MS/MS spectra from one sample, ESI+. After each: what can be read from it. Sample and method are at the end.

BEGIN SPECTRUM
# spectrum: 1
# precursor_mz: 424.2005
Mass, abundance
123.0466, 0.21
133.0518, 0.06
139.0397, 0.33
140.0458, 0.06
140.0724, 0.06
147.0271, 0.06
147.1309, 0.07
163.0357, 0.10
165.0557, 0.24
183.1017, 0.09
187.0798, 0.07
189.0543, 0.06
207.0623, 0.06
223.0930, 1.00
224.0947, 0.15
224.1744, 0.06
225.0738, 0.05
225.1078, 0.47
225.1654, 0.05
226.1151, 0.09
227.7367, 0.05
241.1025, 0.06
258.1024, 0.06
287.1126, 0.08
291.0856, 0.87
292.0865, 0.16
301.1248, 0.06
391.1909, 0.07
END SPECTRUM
Ion formula probably C20H32NaO8+. The selected precursor is its M+1 isotope peak. Retention time: 2.0 min.

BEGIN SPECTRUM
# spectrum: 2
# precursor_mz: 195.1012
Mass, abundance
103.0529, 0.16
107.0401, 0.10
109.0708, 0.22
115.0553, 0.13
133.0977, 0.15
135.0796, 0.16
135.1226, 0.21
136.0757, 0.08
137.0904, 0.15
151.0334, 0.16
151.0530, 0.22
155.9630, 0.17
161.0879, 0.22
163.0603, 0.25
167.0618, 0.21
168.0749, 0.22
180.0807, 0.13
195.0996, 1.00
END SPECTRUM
Ion formula probably C11H15O3+. Another ion of the same compound would help confirm this. Some main peaks are unassigned, so the spectrum may be mixed. Retention time: 2.3 min.

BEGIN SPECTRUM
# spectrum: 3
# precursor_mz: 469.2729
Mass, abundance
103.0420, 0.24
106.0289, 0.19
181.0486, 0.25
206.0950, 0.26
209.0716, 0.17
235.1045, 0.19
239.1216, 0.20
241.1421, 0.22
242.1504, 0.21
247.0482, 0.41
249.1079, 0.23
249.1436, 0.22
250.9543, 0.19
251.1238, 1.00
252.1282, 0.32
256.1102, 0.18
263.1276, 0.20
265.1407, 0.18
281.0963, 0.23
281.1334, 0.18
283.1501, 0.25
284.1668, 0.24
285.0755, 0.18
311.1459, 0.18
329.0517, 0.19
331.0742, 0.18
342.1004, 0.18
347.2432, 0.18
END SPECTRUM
Tentative formulas, best first: C24H41N2O5S+, score 0.09. Retention time: 2.4 min.

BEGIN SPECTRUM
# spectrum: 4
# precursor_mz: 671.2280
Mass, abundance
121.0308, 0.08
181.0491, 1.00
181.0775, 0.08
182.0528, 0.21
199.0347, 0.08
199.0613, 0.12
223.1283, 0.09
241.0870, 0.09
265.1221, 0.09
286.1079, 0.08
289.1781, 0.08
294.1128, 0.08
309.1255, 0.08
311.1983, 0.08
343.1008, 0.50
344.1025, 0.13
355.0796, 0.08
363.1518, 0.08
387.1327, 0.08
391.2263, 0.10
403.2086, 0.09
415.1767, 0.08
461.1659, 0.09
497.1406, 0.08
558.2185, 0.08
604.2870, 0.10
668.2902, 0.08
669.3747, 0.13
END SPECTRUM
Tentative formulas, best first: C29H39N2O16+, score 0.10. Retention time: 3.5 min.

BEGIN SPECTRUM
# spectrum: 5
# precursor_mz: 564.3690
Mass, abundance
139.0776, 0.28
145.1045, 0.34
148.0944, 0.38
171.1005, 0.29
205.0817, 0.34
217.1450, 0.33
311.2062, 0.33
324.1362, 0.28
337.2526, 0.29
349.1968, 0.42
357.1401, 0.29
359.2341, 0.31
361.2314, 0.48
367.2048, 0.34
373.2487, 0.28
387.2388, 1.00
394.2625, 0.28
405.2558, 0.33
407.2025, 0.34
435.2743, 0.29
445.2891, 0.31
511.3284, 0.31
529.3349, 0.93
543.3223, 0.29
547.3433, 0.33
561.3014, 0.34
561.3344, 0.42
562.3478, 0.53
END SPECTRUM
Precursor loses NH3 to 547.3433, H2O + NH3 to 529.3349. Retention time: 5.1 min.

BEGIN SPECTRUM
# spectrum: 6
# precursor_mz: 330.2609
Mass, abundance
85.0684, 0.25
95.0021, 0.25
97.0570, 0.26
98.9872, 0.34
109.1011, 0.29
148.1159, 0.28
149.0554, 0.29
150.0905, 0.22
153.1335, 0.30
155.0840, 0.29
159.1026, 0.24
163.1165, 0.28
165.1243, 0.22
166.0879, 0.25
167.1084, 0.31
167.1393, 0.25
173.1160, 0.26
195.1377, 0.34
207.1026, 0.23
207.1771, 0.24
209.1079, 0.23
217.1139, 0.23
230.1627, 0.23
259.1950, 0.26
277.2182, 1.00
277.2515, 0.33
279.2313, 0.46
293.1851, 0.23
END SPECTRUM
Ion formula probably C18H36NO4+. This scan alone may not settle the call. Some main peaks are unassigned, so the spectrum may be mixed. Retention time: 5.3 min.

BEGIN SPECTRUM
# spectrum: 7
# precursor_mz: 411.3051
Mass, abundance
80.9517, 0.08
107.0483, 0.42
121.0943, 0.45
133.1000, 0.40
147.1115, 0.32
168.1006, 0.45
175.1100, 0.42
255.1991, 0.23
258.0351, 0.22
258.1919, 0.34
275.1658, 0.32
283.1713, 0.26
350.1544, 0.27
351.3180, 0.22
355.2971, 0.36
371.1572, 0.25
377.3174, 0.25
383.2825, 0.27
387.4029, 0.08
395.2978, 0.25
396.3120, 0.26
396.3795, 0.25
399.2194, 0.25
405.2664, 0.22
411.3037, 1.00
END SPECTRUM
Precursor loses H2S to 377.3174. Small ions: 147.1115 C6H15N2O2+. Retention time: 7.2 min.

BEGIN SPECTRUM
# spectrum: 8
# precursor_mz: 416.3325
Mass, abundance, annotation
95.0859, 0.33, C7H11+
97.0608, 0.16, 
125.0586, 1.00, C7H9O2+
143.0674, 0.41, 
234.0306, 0.15, 
239.2400, 0.28, 
301.2181, 0.16, 
310.3101, 0.13, C20H40NO+
339.1817, 0.12, 
381.3012, 0.20, C23H41O4+ (loss of H2O + NH3)
396.4233, 0.10, 
399.3064, 0.33, C23H43O5+ (loss of NH3)
400.2629, 0.19, 
416.3364, 0.20, C23H46NO5+ precursor
END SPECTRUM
Ion formula probably C23H46NO5+. Another ion of the same compound would help confirm this. Retention time: 7.7 min.

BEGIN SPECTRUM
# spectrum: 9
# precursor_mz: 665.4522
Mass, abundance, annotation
151.1438, 0.06, 
176.1396, 0.07, 
184.8856, 0.06, 
187.1099, 0.06, 
199.0911, 0.07, 
211.0938, 0.07, C9H16NaO4+
223.1353, 0.08, C13H19O3+
227.1333, 0.09, 
239.1062, 0.07, 
249.0713, 0.06, 
250.0970, 0.06, 
251.1279, 0.06, 
283.1886, 0.07, 
321.2451, 0.06, C20H33O3+
369.2535, 0.05, 
387.2242, 0.10, 
407.2262, 0.06, 
409.2192, 0.12, C20H34NaO7+
455.3761, 0.13, 
477.3469, 0.09, C25H49O8+
478.3532, 0.07, 
484.3565, 0.05, 
505.3482, 0.06, C28H50NaO6+
506.3662, 0.05, 
507.3648, 0.06, 
663.4613, 0.13, 
663.5166, 0.07, 
665.4592, 1.00, C36H66NaO9+ precursor
END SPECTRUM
Ion formula probably C36H66NaO9+. Another ion of the same compound would help confirm this. Retention time: 8.2 min.

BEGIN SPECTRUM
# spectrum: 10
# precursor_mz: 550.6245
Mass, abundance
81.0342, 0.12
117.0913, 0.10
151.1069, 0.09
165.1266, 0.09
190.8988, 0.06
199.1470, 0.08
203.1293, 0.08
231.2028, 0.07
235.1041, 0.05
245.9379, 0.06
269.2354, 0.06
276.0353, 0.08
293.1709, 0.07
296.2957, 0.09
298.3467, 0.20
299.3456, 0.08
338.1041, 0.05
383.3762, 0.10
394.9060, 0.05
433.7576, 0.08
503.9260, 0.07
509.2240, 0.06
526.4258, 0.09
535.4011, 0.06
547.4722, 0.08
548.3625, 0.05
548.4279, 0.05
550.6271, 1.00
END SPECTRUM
Ion formula probably C38H80N+. This scan alone may not settle the call. Retention time: 8.4 min.

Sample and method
Instrument: maXis
Study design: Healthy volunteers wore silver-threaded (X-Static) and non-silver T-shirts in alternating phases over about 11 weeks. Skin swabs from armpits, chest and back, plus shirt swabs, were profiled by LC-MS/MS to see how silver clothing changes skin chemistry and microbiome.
This injection: run type: blank; method: reverse phase C18, positive ESI, Maxis Impact II
Study: Lululemon clothes study
Keywords: clothes, beauty
